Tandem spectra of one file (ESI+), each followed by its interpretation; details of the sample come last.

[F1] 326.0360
• 86.0974 (0.20)
• 166.0860 (0.17) [C9H12NO2+]
• 233.0350 (0.26)
• 246.0430 (0.22) [C10H8N5OS+ loss of CH4O2S]
• 260.0214 (0.15) [C10H6N5O2S+ loss of CH6OS]
• 261.0310 (0.22)
• 279.9950 (0.40) [C9H6N5O2S2+ loss of C2H6O]
• 295.0209 (0.14)
• 308.0280 (0.28) [C11H10N5O2S2+ loss of H2O]
• 326.0360 (1.00) [precursor]
Call: Likely Urothion, CSc1c(C(O)CO)sc2nc3nc(N)[nH]c(=O)c3nc12 (C11H11N5O3S2, [M+H]+). Class: Pteridines and derivatives. Retention 127 s.
Structure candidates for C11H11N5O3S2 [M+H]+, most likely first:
  Urothion, CSc1c(C(O)CO)sc2nc3nc(N)[nH]c(=O)c3nc12 (0.72)
  other (0.28)

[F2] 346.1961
• 86.0981 (0.47)
• 118.0873 (0.27) [C5H12NO2+]
• 185.0948 (0.26) [C13H13O+]
• 201.1210 (0.25)
• 217.1584 (0.27)
• 229.1164 (1.00) [C10H17N2O4+]
• 229.1547 (0.30) [C11H21N2O3+]
• 230.1204 (0.23)
• 344.1801 (0.60)
• 346.1962 (0.79) [precursor]
Call: Best ion formula, uncertain: C15H28N3O6+. A better scan would help confirm this. Retention 127 s.
Structure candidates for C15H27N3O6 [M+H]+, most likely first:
  Val-Asp-Ile, CCC(C)C(NC(=O)C(CC(=O)O)NC(=O)C(N)C(C)C)C(=O)O (0.06)
  Leu-Asp-Val, CC(C)CC(N)C(=O)NC(CC(=O)O)C(=O)NC(C(=O)O)C(C)C (0.06)
  Val-Asp-Leu, CC(C)CC(NC(=O)C(CC(=O)O)NC(=O)C(N)C(C)C)C(=O)O (0.05)
  Ile-Asp-Val, CCC(C)C(N)C(=O)NC(CC(=O)O)C(=O)NC(C(=O)O)C(C)C (0.04)
  other (0.79)

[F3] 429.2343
• 158.0948 (0.06) [C11H12N+]
• 183.1514 (0.06)
• 215.1376 (1.00) [C10H19N2O3+]
• 216.1443 (0.09)
• 217.1156 (0.13)
• 229.1536 (0.14) [C11H21N2O3+]
• 314.1652 (0.07)
• 330.1660 (0.09) [C14H24N3O6+ loss of C5H9NO]
• 414.2436 (0.07)
• 427.2174 (0.10)
Call: Ion C19H33N4O7+, likely [M+H]+ of C19H32N4O7; structure open. A better scan would help confirm this. Retention 127 s.
Structure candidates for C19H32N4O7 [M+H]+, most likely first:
  CC(C)C(N)C(=O)NC(CC(=O)O)C(=O)N1CCCC1C(=O)NC(C(=O)O)C(C)C (in silico) (0.05)
  CC(C)C(NC(=O)C1CCCN1C(=O)C(NC(=O)C(N)CC(=O)O)C(C)C)C(=O)O (in silico) (0.05)
  other (0.90)

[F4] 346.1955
• 102.0545 (0.20) [C4H8NO2+]
• 116.0732 (0.20)
• 129.1027 (0.24) [C6H13N2O+]
• 183.1132 (0.32) [C9H15N2O2+]
• 186.1239 (0.15) [C8H16N3O2+]
• 201.1217 (0.29) [C9H17N2O3+]
• 228.1311 (0.17)
• 229.1171 (1.00) [C10H17N2O4+]
• 344.1768 (0.35)
• 346.1938 (0.55) [precursor]
Call: Best ion formula, uncertain: C15H28N3O6+. A better scan would help confirm this. Retention 128 s.
Structure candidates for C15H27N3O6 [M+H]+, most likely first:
  Leu-Asp-Val, CC(C)CC(N)C(=O)NC(CC(=O)O)C(=O)NC(C(=O)O)C(C)C (0.14)
  Ile-Asp-Val, CCC(C)C(N)C(=O)NC(CC(=O)O)C(=O)NC(C(=O)O)C(C)C (0.05)
  Asp-Ile-Val, CCC(C)C(NC(=O)C(N)CC(=O)O)C(=O)NC(C(=O)O)C(C)C (0.04)
  Asp-Leu-Val, CC(C)CC(NC(=O)C(N)CC(=O)O)C(=O)NC(C(=O)O)C(C)C (0.04)
  other (0.73)

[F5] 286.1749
• 116.0706 (0.14) [C5H10NO2+]
• 127.0874 (0.28) [C6H11N2O+]
• 129.1040 (0.16)
• 143.1157 (0.18)
• 155.0824 (0.37) [C7H11N2O2+]
• 157.1333 (0.14) [C8H17N2O+]
• 195.1251 (0.13)
• 196.0623 (0.13)
• 229.1528 (0.15) [C11H21N2O3+ loss of C2H3NO]
• 286.1742 (1.00) [precursor]
Call: Ion C13H24N3O4+, likely [M+H]+ of C13H23N3O4; structure open. A better scan would help confirm this. Retention 128 s.

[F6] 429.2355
• 187.1060 (0.19) [C8H15N2O3+]
• 201.0866 (0.12) [C8H13N2O4+]
• 215.1369 (1.00) [C10H19N2O3+]
• 216.1408 (0.15)
• 217.0886 (0.11)
• 217.1199 (0.12)
• 227.1002 (0.12) [C10H15N2O4+]
• 330.1633 (0.14) [C14H24N3O6+ loss of C5H9NO]
• 427.2654 (0.12)
• 429.2304 (0.27) [precursor]
Call: Ion C19H33N4O7+, likely [M+H]+ of C19H32N4O7; structure open. A better scan would help confirm this. Retention 128 s.

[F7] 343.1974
• 116.0699 (0.23) [C5H10NO2+]
• 129.1016 (0.28) [C6H13N2O+]
• 175.1172 (0.17) [C6H15N4O2+]
• 201.1223 (0.30) [C9H17N2O3+]
• 229.1173 (1.00) [C10H17N2O4+]
• 229.1558 (0.24) [C11H21N2O3+]
• 246.1466 (0.15)
• 309.1433 (0.25)
• 340.6960 (0.14)
• 343.1993 (0.32)
Call: Best ion formula, uncertain: C15H27N4O5+. This ion alone may not settle the call. Retention 129 s.

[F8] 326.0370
• 120.0825 (0.14)
• 218.9794 (0.11)
• 233.0347 (0.32)
• 246.0424 (0.31) [C10H8N5OS+ loss of CH4O2S]
• 260.0200 (0.11)
• 261.0290 (0.22)
• 279.9954 (0.25) [C9H6N5O2S2+ loss of C2H6O]
• 295.0193 (0.15)
• 308.0264 (0.25) [C11H10N5O2S2+ loss of H2O]
• 326.0356 (1.00) [precursor]
Call: Likely Urothion, CSc1c(C(O)CO)sc2nc3nc(N)[nH]c(=O)c3nc12 (C11H11N5O3S2, [M+H]+). Class: Pteridines and derivatives. Retention 129 s.
Structure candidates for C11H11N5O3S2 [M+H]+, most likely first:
  Urothion, CSc1c(C(O)CO)sc2nc3nc(N)[nH]c(=O)c3nc12 (0.83)
  other (0.17)

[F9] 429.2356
• 187.1015 (0.12)
• 215.1393 (1.00) [C10H19N2O3+]
• 216.1413 (0.08)
• 217.1163 (0.15) [C9H17N2O4+]
• 227.1065 (0.07) [C15H15O2+]
• 229.1526 (0.06) [C11H21N2O3+]
• 315.1640 (0.10) [C13H23N4O5+]
• 427.2162 (0.10)
• 427.2515 (0.16)
• 429.2338 (0.42) [precursor]
Call: Ion C19H33N4O7+, likely [M+H]+ of C19H32N4O7; structure open. A better scan would help confirm this. Retention 129 s.

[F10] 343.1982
• 86.0972 (0.31) [C5H12N+]
• 116.0689 (0.21)
• 130.0862 (0.27) [C6H12NO2+]
• 187.1074 (0.22) [C8H15N2O3+]
• 215.1360 (0.31)
• 217.1541 (0.28) [C10H21N2O3+]
• 229.1171 (1.00) [C10H17N2O4+]
• 247.1337 (0.24)
• 341.1670 (0.21)
• 343.1944 (0.52) [precursor]
Call: Ion C15H27N4O5+, likely [M+H]+ of C15H26N4O5; structure open. A better scan would help confirm this. Retention 130 s.

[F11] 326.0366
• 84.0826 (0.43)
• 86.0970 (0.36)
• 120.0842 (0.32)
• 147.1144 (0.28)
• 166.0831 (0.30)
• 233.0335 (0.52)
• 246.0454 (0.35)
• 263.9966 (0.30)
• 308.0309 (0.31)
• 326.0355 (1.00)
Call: Best ion formula, uncertain: C11H12N5O3S2+. A better scan would help confirm this. Retention 130 s.

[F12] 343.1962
• 86.0972 (1.00) [C5H12N+]
• 110.0721 (0.27)
• 116.0697 (0.24) [C5H10NO2+]
• 213.0846 (0.23) [C9H13N2O4+]
• 226.1156 (0.23)
• 229.1154 (0.64)
• 229.1527 (0.45) [C11H21N2O3+]
• 326.1733 (0.27)
• 341.1840 (0.27)
• 343.1956 (0.62) [precursor]
Call: Ion C15H27N4O5+, likely [M+H]+ of C15H26N4O5; structure open. A better scan would help confirm this. Retention 131 s.

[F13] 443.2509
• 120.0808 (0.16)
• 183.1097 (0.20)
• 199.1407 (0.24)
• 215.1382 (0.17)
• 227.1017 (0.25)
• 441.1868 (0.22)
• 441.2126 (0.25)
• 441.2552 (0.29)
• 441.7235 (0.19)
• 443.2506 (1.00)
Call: Best ion formula, uncertain: C20H35N4O7+. A better scan would help confirm this. Retention 131 s.

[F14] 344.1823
• 86.0964 (0.59) [C5H12N+]
• 143.1182 (0.22) [C7H15N2O+]
• 175.1094 (0.25)
• 201.1168 (0.28)
• 213.0899 (0.30) [C14H13O2+]
• 229.1194 (0.32) [C10H17N2O4+]
• 229.1535 (0.41) [C11H21N2O3+]
• 247.1104 (0.46)
• 303.1526 (0.21) [C13H23N2O6+ loss of C2H3N]
• 344.1814 (1.00) [precursor]
Call: Best ion formula, uncertain: C15H26N3O6+. A better scan would help confirm this. Retention 132 s.

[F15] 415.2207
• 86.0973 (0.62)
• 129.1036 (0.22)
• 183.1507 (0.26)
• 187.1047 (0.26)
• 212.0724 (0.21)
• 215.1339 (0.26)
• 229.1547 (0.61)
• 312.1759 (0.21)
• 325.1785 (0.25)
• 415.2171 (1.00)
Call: Best ion formula, uncertain: C18H31N4O7+. A better scan would help confirm this. Retention 132 s.

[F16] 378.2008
• 86.0982 (0.13)
• 116.0709 (0.43) [C5H10NO2+]
• 120.0781 (0.22)
• 136.0760 (0.94) [C8H10NO+]
• 205.0937 (0.13)
• 244.1662 (0.17)
• 263.1367 (0.60) [C14H19N2O3+]
• 264.1437 (0.21)
• 279.1333 (0.63) [C14H19N2O4+ loss of C5H9NO]
• 378.2006 (1.00) [precursor]
Call: Best ion formula, uncertain: C19H28N3O5+. Retention 132 s.
Structure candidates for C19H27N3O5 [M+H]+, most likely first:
  Val-Tyr-Pro, CC(C)C(N)C(=O)NC(Cc1ccc(O)cc1)C(=O)N1CCCC1C(=O)O (0.38)
  Tyr-Val-Pro, CC(C)C(NC(=O)C(N)Cc1ccc(O)cc1)C(=O)N1CCCC1C(=O)O (0.08)
  other (0.54)

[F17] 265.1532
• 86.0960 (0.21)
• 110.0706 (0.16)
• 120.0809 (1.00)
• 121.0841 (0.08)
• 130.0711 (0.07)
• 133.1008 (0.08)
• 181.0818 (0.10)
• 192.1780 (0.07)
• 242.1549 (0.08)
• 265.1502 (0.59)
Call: Small ions: 133.1008 C10H13+, 120.0809 C8H10N+, 86.0960 C5H12N+. Formula candidates: C14H21N2O3+ 0.34. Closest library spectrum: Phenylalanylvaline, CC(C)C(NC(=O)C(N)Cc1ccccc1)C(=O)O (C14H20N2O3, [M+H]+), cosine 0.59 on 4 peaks; too weak to name it. Retention 133 s.

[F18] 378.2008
• 116.0701 (0.36) [C5H10NO2+]
• 120.0828 (0.07)
• 136.0753 (0.47) [C8H10NO+]
• 189.0770 (0.08)
• 237.1173 (0.09)
• 263.1372 (0.49) [C14H19N2O3+]
• 264.1367 (0.11) [C18H18NO+]
• 279.1313 (0.30) [C14H19N2O4+ loss of C5H9NO]
• 358.1364 (0.13)
• 378.1996 (1.00) [precursor]
Call: Best ion formula, uncertain: C19H28N3O5+. Retention 133 s.
Structure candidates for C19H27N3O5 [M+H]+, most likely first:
  Val-Tyr-Pro, CC(C)C(N)C(=O)NC(Cc1ccc(O)cc1)C(=O)N1CCCC1C(=O)O (0.38)
  Tyr-Val-Pro, CC(C)C(NC(=O)C(N)Cc1ccc(O)cc1)C(=O)N1CCCC1C(=O)O (0.06)
  other (0.56)

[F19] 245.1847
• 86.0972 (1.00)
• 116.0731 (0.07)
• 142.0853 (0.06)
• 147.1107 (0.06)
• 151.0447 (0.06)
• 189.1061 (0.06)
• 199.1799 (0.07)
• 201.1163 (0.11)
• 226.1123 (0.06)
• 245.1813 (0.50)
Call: Formula candidates: C12H25N2O3+ 0.60. The first would be C12H24N2O3 as [M+H]+. If C12H25N2O3+: main product ions: 199.1799 C11H23N2O+, 142.0853 C7H12NO2+, 86.0972 C5H12N+. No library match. Retention 134 s.

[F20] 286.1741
• 86.0977 (0.26)
• 101.1059 (0.27) [C5H13N2+]
• 116.0703 (1.00) [C5H10NO2+]
• 120.0797 (0.32) [C8H10N+]
• 127.0875 (0.29) [C6H11N2O+]
• 143.1156 (0.27)
• 155.0801 (0.39) [C7H11N2O2+]
• 171.1121 (0.30) [C8H15N2O2+]
• 229.1523 (0.27) [C11H21N2O3+ loss of C2H3NO]
• 286.1726 (0.53) [precursor]
Call: Ion C13H24N3O4+, likely [M+H]+ of C13H23N3O4; structure open. A better scan would help confirm this. Retention 134 s.
Structure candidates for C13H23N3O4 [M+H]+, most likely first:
  CC(C)CC(N)C(=O)NCC(=O)N1CCCC1C(=O)O (0.16)
  Ile-Gly-Pro, CCC(C)C(N)C(=O)NCC(=O)N1CCCC1C(=O)O (0.08)
  Gly-Leu-Pro, CC(C)CC(NC(=O)CN)C(=O)N1CCCC1C(=O)O (0.08)
  Gly-Ile-Pro, CCC(C)C(NC(=O)CN)C(=O)N1CCCC1C(=O)O (0.05)
  other (0.63)

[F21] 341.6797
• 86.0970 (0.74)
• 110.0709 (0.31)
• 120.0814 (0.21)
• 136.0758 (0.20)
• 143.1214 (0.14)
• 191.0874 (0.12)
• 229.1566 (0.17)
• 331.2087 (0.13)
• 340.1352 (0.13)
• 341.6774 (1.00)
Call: Small ions: 120.0814 C8H10N+, 86.0970 C5H12N+. No formula scored well. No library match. Retention 135 s.

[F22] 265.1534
• 86.0960 (0.31) [C5H12N+]
• 118.0900 (0.08)
• 120.0120 (0.13)
• 120.0802 (1.00) [C8H10N+]
• 183.1120 (0.10) [C9H15N2O2+ loss of C5H6O]
• 219.1479 (0.10) [C13H19N2O+ loss of CH2O2]
• 231.0746 (0.08)
• 233.1326 (0.09)
• 249.0943 (0.08)
• 265.1513 (0.37) [precursor]
Call: Ion C14H21N2O3+, likely [M+H]+ of C14H20N2O3; structure open. Class: Carboxylic acids and derivatives. Retention 135 s.
Structure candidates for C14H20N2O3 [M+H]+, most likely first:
  Phenylalanylvaline, CC(C)C(NC(=O)C(N)Cc1ccccc1)C(=O)O (0.14)
  other (0.86)

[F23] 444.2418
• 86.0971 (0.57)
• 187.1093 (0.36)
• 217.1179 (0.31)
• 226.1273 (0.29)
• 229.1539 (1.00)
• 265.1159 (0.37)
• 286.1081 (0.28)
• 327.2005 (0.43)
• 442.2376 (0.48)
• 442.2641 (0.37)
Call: Small ions: 86.0971 C5H12N+. No formula scored well. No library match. Retention 135 s.

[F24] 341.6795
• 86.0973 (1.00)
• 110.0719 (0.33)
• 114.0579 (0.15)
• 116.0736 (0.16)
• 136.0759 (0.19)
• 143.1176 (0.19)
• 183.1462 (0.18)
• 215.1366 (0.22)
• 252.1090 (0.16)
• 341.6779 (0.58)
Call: Small ions: 86.0973 C5H12N+. No formula scored well. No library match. Retention 136 s.

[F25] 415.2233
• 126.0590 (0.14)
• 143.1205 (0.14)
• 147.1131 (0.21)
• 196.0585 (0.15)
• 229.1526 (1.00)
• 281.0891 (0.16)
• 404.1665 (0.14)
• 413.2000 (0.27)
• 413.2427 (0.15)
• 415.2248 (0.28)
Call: Best ion formula, uncertain: C23H31N2O5+. A better scan would help confirm this. Retention 136 s.

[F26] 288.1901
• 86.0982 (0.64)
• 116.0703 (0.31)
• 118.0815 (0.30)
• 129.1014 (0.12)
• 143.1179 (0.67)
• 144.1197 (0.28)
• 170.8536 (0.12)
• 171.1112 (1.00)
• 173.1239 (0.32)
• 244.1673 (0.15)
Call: Best ion formula, uncertain: C13H26N3O4+. A better scan would help confirm this. Retention 138 s.

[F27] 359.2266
• 86.0967 (1.00) [C5H12N+]
• 116.0701 (0.33) [C5H10NO2+]
• 118.0868 (0.48) [C5H12NO2+]
• 143.1167 (0.40) [C7H15N2O+]
• 183.1106 (0.43)
• 197.1264 (0.54) [C10H17N2O2+]
• 215.1386 (0.54) [C10H19N2O3+]
• 243.1314 (0.71) [C11H19N2O4+]
• 341.2215 (0.57)
• 359.2254 (0.64) [precursor]
Call: Ion C16H31N4O5+, likely [M+H]+ of C16H30N4O5; structure open. Retention 138 s.

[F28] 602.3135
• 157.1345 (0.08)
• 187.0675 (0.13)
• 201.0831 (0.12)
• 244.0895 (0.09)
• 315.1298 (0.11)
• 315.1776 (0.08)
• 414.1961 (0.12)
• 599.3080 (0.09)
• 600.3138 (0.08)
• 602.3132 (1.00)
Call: Best ion formula, uncertain: C25H44N7O10+. A better scan would help confirm this. Retention 138 s.

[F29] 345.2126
• 86.0967 (0.62) [C5H12N+]
• 129.1019 (0.66) [C6H13N2O+]
• 132.1044 (0.43)
• 147.1138 (0.38) [C6H15N2O2+]
• 200.1369 (0.55)
• 214.1164 (1.00) [C9H16N3O3+]
• 215.1365 (0.79) [C10H19N2O3+]
• 228.1268 (0.45)
• 343.7003 (0.48)
• 345.2097 (0.40) [precursor]
Call: Ion C15H29N4O5+, likely [M+H]+ of C15H28N4O5; structure open. A better scan would help confirm this. Retention 139 s.
Structure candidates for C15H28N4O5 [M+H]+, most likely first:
  Asn-Val-Ile, CCC(C)C(NC(=O)C(NC(=O)C(N)CC(N)=O)C(C)C)C(=O)O (0.06)
  Val-Asn-Leu, CC(C)CC(NC(=O)C(CC(N)=O)NC(=O)C(N)C(C)C)C(=O)O (0.04)
  Asn-Val-Leu, CC(C)CC(NC(=O)C(NC(=O)C(N)CC(N)=O)C(C)C)C(=O)O (0.03)
  other (0.87)

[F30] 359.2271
• 86.0987 (1.00)
• 118.0849 (0.72)
• 182.1288 (0.44) [C9H16N3O+]
• 183.1146 (0.77)
• 215.1384 (0.44) [C10H19N2O3+]
• 243.1357 (0.81)
• 341.2152 (0.52) [C16H29N4O4+ loss of H2O]
• 342.2010 (0.46) [C16H28N3O5+ loss of NH3]
• 357.2130 (0.57)
• 359.2265 (0.92) [precursor]
Call: Ion C16H31N4O5+, likely [M+H]+ of C16H30N4O5; structure open. A better scan would help confirm this. Retention 139 s.

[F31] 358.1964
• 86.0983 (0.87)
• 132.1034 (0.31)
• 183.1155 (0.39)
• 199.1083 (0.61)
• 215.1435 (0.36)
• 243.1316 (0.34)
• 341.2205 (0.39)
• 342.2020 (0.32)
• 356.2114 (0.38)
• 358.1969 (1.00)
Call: Best ion formula, uncertain: C16H28N3O6+. Retention 140 s.

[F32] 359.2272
• 86.0975 (1.00) [C5H12N+]
• 101.0722 (0.39)
• 116.0716 (0.52) [C5H10NO2+]
• 132.1015 (1.00) [C6H14NO2+]
• 183.1110 (0.78) [C9H15N2O2+]
• 215.1390 (0.64) [C10H19N2O3+]
• 228.1356 (0.44)
• 243.1319 (0.75) [C11H19N2O4+]
• 342.1997 (0.50) [C16H28N3O5+ loss of NH3]
• 359.2234 (0.40)
Call: Best ion formula, uncertain: C16H31N4O5+. Retention 141 s.
Structure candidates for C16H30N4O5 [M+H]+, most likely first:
  Val-Gln-Leu, CC(C)CC(NC(=O)C(CCC(N)=O)NC(=O)C(N)C(C)C)C(=O)O (0.06)
  Val-Gln-Ile, CCC(C)C(NC(=O)C(CCC(N)=O)NC(=O)C(N)C(C)C)C(=O)O (0.05)
  other (0.89)

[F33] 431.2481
• 86.0961 (0.85) [C5H12N+]
• 189.1242 (0.37) [C8H17N2O3+]
• 193.0966 (0.21) [C10H13N2O2+]
• 197.1258 (0.21)
• 219.1361 (0.26)
• 229.1559 (0.33)
• 243.1323 (1.00) [C11H19N2O4+]
• 300.1617 (0.21)
• 429.2252 (0.56)
• 431.2529 (0.57) [precursor]
Call: Ion C19H35N4O7+, likely [M+H]+ of C19H34N4O7; structure open. A better scan would help confirm this. Retention 142 s.

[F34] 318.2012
• 86.0976 (0.64) [C5H12N+]
• 116.0722 (0.14)
• 129.1031 (0.15) [C6H13N2O+]
• 132.1024 (0.18) [C6H14NO2+]
• 143.1154 (0.16)
• 150.0567 (0.24)
• 159.1142 (1.00)
• 173.1264 (0.34) [C8H17N2O2+]
• 187.1069 (0.94) [C8H15N2O3+]
• 318.1993 (0.27) [precursor]
Call: Ion C14H28N3O5+, likely [M+H]+ of C14H27N3O5; structure open. Class: Carboxylic acids and derivatives. Retention 142 s.
Structure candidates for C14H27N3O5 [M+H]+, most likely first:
  Ser-Val-Ile, CCC(C)C(NC(=O)C(NC(=O)C(N)CO)C(C)C)C(=O)O (0.12)
  Ser-Val-Leu, CC(C)CC(NC(=O)C(NC(=O)C(N)CO)C(C)C)C(=O)O (0.06)
  other (0.82)

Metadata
Sample origin: Mus musculus
Instrument: maXis
Genotype: Pigr knockout
Strain: C57Bl/6
Health: T1d, NASH driven HCC
Method: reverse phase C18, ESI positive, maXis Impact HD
Material: feces
Treatment: high-fat diet
Time: 6 months
Antibiotics: none
Extract: ethanol-water (9:1)
Title: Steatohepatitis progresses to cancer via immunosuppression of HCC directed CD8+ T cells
